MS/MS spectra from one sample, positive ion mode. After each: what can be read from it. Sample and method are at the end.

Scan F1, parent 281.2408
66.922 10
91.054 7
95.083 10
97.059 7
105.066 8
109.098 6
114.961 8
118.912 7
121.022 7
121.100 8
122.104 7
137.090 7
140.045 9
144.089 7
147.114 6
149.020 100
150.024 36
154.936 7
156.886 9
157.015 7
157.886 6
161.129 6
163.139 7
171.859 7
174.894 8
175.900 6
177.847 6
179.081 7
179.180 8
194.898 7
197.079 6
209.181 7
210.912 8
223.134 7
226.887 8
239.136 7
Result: Unassigned. Retention time: 7.3 min.

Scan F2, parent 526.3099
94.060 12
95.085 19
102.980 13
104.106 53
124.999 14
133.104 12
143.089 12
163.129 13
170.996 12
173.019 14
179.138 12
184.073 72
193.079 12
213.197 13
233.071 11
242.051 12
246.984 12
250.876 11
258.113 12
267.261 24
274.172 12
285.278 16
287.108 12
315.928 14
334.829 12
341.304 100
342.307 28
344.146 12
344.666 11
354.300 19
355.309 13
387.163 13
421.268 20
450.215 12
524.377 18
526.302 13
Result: A weak lead: LPS 18:0, C24H48NO9P, [M+H]+. A better scan would help confirm this. Confidence 0.59. Retention time: 7.2 min.
Peaks:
  95.085 C7H11+
  104.106 C5H14NO+
  124.999 C2H6O4P+
  173.019 C3H10O6P+
  285.278 C18H37O2+
  341.304 C21H41O3+
  344.146 C12H27NO8P+
  354.300 C21H40NO3+
  421.268 C21H42O6P+

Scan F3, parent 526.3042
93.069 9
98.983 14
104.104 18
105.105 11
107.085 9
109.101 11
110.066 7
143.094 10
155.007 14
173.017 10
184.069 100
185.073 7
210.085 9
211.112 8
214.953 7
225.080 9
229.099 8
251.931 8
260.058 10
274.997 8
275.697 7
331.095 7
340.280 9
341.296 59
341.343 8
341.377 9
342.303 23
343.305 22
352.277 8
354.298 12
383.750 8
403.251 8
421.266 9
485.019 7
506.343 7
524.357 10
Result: Fragments with one fitting formula: 109.101 C8H13+, 107.085 C8H11+. Retention time: 7.2 min.

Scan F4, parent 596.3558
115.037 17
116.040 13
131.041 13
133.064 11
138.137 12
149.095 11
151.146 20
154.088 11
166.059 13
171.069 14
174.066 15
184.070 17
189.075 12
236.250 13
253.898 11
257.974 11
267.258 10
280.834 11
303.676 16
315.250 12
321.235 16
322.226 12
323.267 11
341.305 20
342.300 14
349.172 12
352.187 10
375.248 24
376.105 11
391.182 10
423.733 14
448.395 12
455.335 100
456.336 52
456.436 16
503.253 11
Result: Composition C28H55NO10P+; not identified further. Class: Glycerophospholipids. A better scan would help confirm this. Confidence 0.96. Retention time: 7.1 min.
Peaks:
  115.037 C5H7O3+
  133.064 C9H9O+
  149.095 C10H13O+
  151.146 C11H19+
  189.075 C8H13O5+
  315.250 C18H35O4+
  323.267 C17H40O3P+
  341.305 C21H41O3+
  342.300 C20H40NO3+
  352.187 C15H31NO6P+
  448.395 C25H54NO5+
  455.335 C26H47O6+

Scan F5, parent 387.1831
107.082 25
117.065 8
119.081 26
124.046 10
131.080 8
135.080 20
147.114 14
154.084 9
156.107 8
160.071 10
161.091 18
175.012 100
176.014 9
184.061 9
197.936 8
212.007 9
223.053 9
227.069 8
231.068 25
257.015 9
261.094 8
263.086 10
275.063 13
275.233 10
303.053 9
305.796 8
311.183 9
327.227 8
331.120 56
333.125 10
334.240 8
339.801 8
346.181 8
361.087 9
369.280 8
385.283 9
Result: Precursor loses C4H8 to 331.120. Fragments with one fitting formula: 131.080 C5H11N2O2+. Retention time: 7.2 min.

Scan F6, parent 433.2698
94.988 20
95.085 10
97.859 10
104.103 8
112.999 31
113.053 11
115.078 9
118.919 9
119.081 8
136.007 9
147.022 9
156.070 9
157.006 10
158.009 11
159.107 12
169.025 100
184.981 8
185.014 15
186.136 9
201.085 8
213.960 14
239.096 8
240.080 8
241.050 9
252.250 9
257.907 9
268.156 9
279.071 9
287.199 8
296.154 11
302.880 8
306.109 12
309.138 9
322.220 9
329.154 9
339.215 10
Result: Ion formula probably C22H42O6P+. A better scan would help confirm this. Confidence 0.78. Retention time: 7.0 min.
Chance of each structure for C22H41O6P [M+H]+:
  CCCCCCCCC=CCCCCCCCC(=O)OCC1COP(=O)(OC)O1 (0.15)
  other (0.85)
Peaks:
  94.988 CH4O3P+
  95.085 C7H11+
  112.999 CH6O4P+
  169.025 C4H10O5P+
  287.199 C19H27O2+

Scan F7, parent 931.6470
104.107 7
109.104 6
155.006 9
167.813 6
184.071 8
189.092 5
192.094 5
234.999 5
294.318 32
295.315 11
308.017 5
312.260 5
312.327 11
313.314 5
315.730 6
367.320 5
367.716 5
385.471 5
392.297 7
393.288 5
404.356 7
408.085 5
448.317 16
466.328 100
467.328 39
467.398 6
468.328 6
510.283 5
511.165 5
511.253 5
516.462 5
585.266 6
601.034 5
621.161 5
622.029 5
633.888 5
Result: Ion formula probably C46H97N2O12P2+. A better scan would help confirm this. Confidence 0.79. Retention time: 7.1 min.
Peaks:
  104.107 C5H14NO+
  312.327 C20H42NO+
  392.297 C20H42NO6+
  468.328 C26H46NO6+
  516.462 C30H62NO5+

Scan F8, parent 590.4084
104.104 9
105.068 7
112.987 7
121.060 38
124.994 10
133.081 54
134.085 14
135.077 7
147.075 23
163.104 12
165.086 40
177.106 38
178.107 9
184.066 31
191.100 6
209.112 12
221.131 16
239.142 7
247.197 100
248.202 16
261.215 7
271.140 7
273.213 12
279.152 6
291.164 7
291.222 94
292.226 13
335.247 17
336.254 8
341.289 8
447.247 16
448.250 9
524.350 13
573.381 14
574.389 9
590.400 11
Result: Precursor loses NH3 to 573.381. Fragments with one fitting formula: 147.075 C5H11N2O3+. Retention time: 6.8 min.

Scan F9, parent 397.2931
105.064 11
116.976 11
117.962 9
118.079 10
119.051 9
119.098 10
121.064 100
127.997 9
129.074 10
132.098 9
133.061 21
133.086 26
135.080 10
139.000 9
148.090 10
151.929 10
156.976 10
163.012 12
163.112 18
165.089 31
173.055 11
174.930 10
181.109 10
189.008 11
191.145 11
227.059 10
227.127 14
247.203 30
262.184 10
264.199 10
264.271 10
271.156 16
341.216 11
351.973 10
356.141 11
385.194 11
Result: Ion formula probably C23H41O5+. Confidence 0.79. Retention time: 6.9 min.
Chance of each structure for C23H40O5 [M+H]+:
  nonoxynol 4, CCCCCCCCCc1ccc(OCCOCCOCCOCCO)cc1 (0.15)
  CC(C)CCCCCCc1ccc(OCCOCCOCCOCCO)cc1 (0.15)
  CCCCCCC(C)(C)c1ccc(OCCOCCOCCOCCO)cc1 (0.05)
  CCC(C)CCC(CC)c1ccc(OCCOCCOCCOCCO)cc1 (0.04)
  other (0.61)
Peaks:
  121.064 C8H9O+
  135.080 C9H11O+
  163.112 C11H15O+
  165.089 C10H13O2+
  227.127 C12H19O4+
  247.203 C17H27O+

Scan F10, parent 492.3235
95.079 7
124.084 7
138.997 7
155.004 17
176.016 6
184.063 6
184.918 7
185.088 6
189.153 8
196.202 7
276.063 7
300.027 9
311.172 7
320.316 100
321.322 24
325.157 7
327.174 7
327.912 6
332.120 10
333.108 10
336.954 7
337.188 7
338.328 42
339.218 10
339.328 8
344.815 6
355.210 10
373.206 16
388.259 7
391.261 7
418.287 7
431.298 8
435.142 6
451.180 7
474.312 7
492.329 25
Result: Tentative formulas, best first: C27H46N3O3S+ (score 0.18, explains 64%). Retention time: 7.3 min.

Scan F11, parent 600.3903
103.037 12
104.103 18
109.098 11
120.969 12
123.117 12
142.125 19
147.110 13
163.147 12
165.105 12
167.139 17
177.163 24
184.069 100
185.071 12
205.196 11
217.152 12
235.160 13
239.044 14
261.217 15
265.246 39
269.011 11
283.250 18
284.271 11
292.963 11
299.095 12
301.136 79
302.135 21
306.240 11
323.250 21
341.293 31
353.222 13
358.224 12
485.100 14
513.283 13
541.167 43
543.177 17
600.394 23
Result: Fragments with one fitting formula: 123.117 C9H15+, 103.037 C4H7O3+. Retention time: 7.2 min.

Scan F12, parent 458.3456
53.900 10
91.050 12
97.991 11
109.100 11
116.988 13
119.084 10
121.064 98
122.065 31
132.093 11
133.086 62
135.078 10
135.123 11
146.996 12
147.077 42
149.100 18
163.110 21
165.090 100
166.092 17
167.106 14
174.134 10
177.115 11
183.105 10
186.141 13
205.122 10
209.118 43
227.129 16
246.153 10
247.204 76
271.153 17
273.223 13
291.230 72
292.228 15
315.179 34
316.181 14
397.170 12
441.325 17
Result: Likely formula C25H44O6 ([M+NH4]+, ion C25H48NO6+). A better scan would help confirm this. Confidence 0.71. Retention time: 6.9 min.
Chance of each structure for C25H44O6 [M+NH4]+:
  CCCCCCCCCc1ccc(OCCOCCOCCOCCOCCO)cc1 (0.25)
  CCCCCCCCCc1ccccc1OCCOCCOCCOCCOCCO (0.03)
  CCCCCCCCCOCCOCCOCCOCCOCCOc1ccccc1 (0.03)
  other (0.69)
Peaks:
  109.100 C8H13+
  119.084 C9H11+
  121.064 C8H9O+
  135.078 C9H11O+
  163.110 C11H15O+
  165.090 C10H13O2+
  167.106 C10H15O2+
  205.122 C13H17O2+
  209.118 C12H17O3+
  247.204 C17H27O+
  271.153 C14H23O5+
  315.179 C16H27O6+

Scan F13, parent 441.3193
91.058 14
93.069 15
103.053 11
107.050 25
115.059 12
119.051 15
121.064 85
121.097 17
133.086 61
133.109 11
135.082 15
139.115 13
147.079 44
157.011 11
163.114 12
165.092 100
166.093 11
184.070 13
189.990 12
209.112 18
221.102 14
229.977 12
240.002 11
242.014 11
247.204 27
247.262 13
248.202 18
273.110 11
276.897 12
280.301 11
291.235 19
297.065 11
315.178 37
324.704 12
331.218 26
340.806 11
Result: Ion formula probably C25H45O6+. Retention time: 6.9 min.

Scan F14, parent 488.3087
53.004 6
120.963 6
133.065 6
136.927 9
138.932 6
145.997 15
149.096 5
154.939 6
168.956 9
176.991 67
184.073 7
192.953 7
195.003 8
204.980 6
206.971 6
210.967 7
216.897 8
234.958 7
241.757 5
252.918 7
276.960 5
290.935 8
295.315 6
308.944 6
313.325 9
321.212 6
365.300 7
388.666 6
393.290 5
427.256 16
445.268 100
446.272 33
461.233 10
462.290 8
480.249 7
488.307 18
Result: A weak lead: LPE O-18:1, C23H48NO6P, [M+Na]+. Confidence 0.59. Retention time: 7.0 min.
Peaks:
  133.065 C9H9O+
  145.997 C2H6NNaO3P+
  149.096 C10H13O+
  176.991 C3H7NaO5P+
  365.300 C21H42NaO3+
  427.256 C21H41NaO5P+ (loss of C2H7NO)
  445.268 C21H43NaO6P+ (loss of C2H5N)
  462.290 C21H46NNaO6P+ (loss of C2H2)
  488.307 C23H48NNaO6P+ (precursor)

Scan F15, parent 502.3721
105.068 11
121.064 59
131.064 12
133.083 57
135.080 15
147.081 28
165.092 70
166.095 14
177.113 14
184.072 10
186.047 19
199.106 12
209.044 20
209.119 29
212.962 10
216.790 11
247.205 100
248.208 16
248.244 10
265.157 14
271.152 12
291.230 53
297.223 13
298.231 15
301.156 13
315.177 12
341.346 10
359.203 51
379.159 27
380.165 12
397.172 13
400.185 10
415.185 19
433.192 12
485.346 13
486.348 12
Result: Ion formula probably C27H52NO7+. Confidence 0.69. Retention time: 6.9 min.
Peaks:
  121.064 C8H9O+
  135.080 C9H11O+
  147.081 C10H11O+
  165.092 C10H13O2+
  209.044 C10H9O5+
  247.205 C17H27O+
  265.157 C19H21O+
  271.152 C14H23O5+
  315.177 C16H27O6+
  359.203 C18H31O7+
  485.346 C27H49O7+ (loss of NH3)

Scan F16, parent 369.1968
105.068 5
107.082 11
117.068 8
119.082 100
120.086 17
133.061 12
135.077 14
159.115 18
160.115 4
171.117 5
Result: Ion formula probably C22H26FN2O2+. A better scan would help confirm this. Confidence 0.72. Retention time: 7.3 min.
Peaks:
  107.082 C3H11N2O2+
  119.082 C4H11N2O2+
  159.115 C12H15+

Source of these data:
Organism or sample type: Homo sapiens
MS platform: maXis
Preparation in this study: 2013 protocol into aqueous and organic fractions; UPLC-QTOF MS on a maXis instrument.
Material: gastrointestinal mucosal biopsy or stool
Method: organic extract, maXis
Dataset: Human dataset
